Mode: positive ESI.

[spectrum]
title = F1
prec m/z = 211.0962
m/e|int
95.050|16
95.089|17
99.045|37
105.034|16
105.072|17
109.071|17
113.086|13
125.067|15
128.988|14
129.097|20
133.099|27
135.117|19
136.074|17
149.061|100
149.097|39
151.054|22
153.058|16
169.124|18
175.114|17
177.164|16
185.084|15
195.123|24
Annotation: Best ion formula, uncertain: C11H15O4+. Eluted at 2.2 min.

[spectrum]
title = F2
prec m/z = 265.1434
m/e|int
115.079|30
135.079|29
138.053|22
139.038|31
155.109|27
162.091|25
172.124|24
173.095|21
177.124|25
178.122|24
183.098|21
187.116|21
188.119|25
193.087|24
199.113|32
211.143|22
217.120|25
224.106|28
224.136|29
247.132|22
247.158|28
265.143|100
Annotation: Best ion formula, uncertain: C15H21O4+. Some main peaks are unassigned, so the spectrum may be mixed. Eluted at 2.1 min.

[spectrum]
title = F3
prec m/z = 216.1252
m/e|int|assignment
93.073|35|
97.051|20|
98.058|27|
99.043|18|C5H7O2+
99.082|21|C6H11O+
107.086|24|C8H11+
109.046|18|
113.061|24|C6H9O2+
125.060|25|C7H9O2+ (loss of C3H9NO2)
139.073|19|
139.111|23|C9H15O+ (loss of CH3NO3)
141.069|28|
151.071|25|
153.092|30|C9H13O2+ (loss of CH5NO2)
165.104|26|
171.102|25|C9H15O3+ (loss of CH3NO)
180.111|22|
192.154|23|
198.120|26|
199.096|100|C10H15O4+ (loss of NH3)
207.149|33|
216.122|32|C10H18NO4+ (precursor)
Annotation: Composition C10H18NO4+; not identified further. A better scan would help confirm this. Confidence 0.90. Eluted at 2.2 min.

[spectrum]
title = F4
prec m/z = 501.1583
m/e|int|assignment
125.063|11|
136.993|10|
137.060|52|C8H9O2+
138.064|12|
164.077|11|
179.068|12|C8H12NaO3+
202.076|13|
213.000|13|C6H6NaO7+
221.076|11|C10H14NaO4+
222.120|12|
225.113|13|C12H17O4+
227.080|12|
240.140|11|
245.072|13|
253.110|12|C13H17O5+
283.155|15|
285.113|27|
299.103|13|
303.129|11|C10H23O10+
310.024|13|
317.083|15|C11H18NaO9+
501.160|100|C20H30NaO13+ (precursor)
Annotation: Likely Kelampayoside A, COc1cc(OC2OC(COC3OCC(O)(CO)C3O)C(O)C(O)C2O)cc(OC)c1OC or a close isomer (C20H30O13, [M+Na]+). This ion alone may not settle the call. Confidence 0.76. Eluted at 2.2 min.

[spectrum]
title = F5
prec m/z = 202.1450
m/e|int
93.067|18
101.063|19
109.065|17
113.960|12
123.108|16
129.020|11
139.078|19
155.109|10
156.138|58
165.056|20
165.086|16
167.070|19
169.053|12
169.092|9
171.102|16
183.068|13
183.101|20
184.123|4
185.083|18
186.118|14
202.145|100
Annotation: Best ion formula, uncertain: C10H20NO3+. A better scan would help confirm this. Eluted at 2.1 min.

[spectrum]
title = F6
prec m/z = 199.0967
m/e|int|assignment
93.071|16|C7H9+
95.048|15|C6H7O+
97.068|19|
99.047|10|
111.085|11|
121.070|8|
123.078|10|
135.080|20|C9H11O+ (loss of CH2O2 + H2O)
138.098|9|
152.042|11|
153.075|14|
155.082|6|
155.109|11|
163.073|19|
181.068|15|
181.087|100|C10H13O3+ (loss of H2O)
181.130|17|
181.222|5|
182.087|12|
183.135|14|
199.094|13|C10H15O4+ (precursor)
Annotation: Best ion formula, uncertain: C10H15O4+. Confidence 0.84. Eluted at 2.2 min.
Structure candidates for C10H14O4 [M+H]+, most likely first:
- 4% 7-Deoxyloganetic acid, CC1CCC2C(C(=O)O)=COC(O)C12
- 4% hexane-1,3,4,6-tetracarbaldehyde, O=CCCC(C=O)C(C=O)CCC=O
- 3% CC1OC=C(C(=O)O)C2C(O)CCC12
- 89% none of these

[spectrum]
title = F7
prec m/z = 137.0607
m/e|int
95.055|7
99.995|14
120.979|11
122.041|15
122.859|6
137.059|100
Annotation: Composition C8H9O2+; not identified further. A better scan would help confirm this. Eluted at 2.1 min.

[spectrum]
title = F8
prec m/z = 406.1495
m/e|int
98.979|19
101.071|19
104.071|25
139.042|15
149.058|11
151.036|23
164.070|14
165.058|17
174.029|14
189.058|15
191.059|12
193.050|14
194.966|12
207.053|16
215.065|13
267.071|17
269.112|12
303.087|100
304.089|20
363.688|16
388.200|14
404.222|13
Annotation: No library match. No formula scored well. Small ions: 104.071 C4H10NO2+, 101.071 C4H9N2O+. Eluted at 2.0 min.

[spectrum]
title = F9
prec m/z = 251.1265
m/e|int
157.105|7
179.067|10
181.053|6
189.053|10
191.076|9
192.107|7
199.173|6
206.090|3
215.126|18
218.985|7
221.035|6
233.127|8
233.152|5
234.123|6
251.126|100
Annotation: Best ion formula, uncertain: C12H20NaO4+. A better scan would help confirm this. Eluted at 2.2 min.

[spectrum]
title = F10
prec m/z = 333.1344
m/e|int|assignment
99.041|17|
109.067|16|
121.064|17|C8H9O+
137.060|71|C8H9O2+
138.068|23|
149.061|77|C9H9O2+
150.061|17|
151.078|17|
155.075|19|
165.071|42|C13H9+
167.070|100|C9H11O3+
167.107|21|C10H15O2+
221.057|19|C15H9O2+
239.071|20|C15H11O3+ (loss of C3H10O3)
243.102|19|C15H15O3+ (loss of C3H6O3)
271.099|19|C16H15O4+ (loss of C2H6O2)
279.112|17|
288.093|30|
289.078|20|
303.114|26|
304.119|27|
331.205|16|
Annotation: Best ion formula, uncertain: C18H21O6+. Confidence 0.54. Eluted at 2.2 min.

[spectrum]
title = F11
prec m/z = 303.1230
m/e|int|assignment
85.038|3|
94.041|6|
107.090|3|
121.068|4|
137.007|3|
137.060|100|C8H9O2+
138.048|4|
138.064|10|
163.147|4|
179.072|5|C10H11O3+
181.066|9|C13H9O+
183.103|3|
187.050|5|
212.062|4|
213.085|7|
221.165|4|
226.051|4|
241.084|6|C15H13O3+ (loss of C2H6O2)
251.106|4|
251.131|3|
267.121|4|
285.274|4|
Annotation: C17H19O5+; most likely C17H18O5 as [M+H]+. No structure assigned. A better scan would help confirm this. Confidence 0.73. Eluted at 2.1 min.

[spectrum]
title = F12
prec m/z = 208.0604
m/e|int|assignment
97.999|29|
135.045|24|C8H7O2+ (loss of C2H3NO2)
143.106|27|
149.901|12|
150.103|24|
151.108|19|
159.815|5|
162.055|100|C9H8NO2+ (loss of CH2O2)
163.054|23|
163.074|19|
164.060|19|
190.050|46|C10H8NO3+ (loss of H2O)
191.038|19|
191.057|27|
192.110|15|
208.061|40|C10H10NO4+ (precursor)
Annotation: Best ion formula, uncertain: C10H10NO4+. Confidence 0.75. Eluted at 2.0 min.

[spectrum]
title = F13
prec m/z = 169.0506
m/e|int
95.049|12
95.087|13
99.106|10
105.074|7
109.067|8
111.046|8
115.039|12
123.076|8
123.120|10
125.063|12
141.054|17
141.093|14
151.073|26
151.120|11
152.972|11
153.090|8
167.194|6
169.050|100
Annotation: Best ion formula, uncertain: C8H9O4+. A better scan would help confirm this. Eluted at 2.0 min.

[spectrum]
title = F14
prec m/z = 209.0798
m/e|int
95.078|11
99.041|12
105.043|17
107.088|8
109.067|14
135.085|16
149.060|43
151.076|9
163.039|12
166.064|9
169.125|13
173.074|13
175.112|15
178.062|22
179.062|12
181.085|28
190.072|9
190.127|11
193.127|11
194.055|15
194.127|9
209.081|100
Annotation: Best ion formula, uncertain: C11H13O4+. Possibly formed in the source. Eluted at 2.3 min.

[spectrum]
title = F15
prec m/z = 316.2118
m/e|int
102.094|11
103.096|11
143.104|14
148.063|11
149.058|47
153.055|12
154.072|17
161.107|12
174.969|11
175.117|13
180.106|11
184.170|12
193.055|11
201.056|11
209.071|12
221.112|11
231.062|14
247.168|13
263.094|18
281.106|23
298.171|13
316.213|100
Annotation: Best ion formula, uncertain: C16H30NO5+. A better scan would help confirm this. Eluted at 2.1 min.

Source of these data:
Mass spectrometer: maXis
Run type: blank
Method: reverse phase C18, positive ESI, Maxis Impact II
Project: Lululemon clothes study
Accession: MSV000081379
